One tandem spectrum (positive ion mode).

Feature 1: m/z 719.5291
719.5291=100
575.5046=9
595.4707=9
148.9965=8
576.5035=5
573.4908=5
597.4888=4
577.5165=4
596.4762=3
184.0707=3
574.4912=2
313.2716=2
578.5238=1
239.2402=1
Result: Formula: undetermined. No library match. tR 9.1 min.

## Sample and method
Source given for the study: food metagenome
Instrument: maXis
Study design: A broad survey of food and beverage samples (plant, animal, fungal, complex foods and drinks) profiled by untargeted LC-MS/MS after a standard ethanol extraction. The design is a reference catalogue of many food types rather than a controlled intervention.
Setting: solid material, frozen
Method: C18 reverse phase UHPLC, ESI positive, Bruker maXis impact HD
Extract: ethanol-water (19:1)
Food category: food_source_plant
Material: Carrots_cooked_NS_as_to_form_fat_added_in_cooking
Data set: GFOP - Food - Beverage - Data set 1
Tags: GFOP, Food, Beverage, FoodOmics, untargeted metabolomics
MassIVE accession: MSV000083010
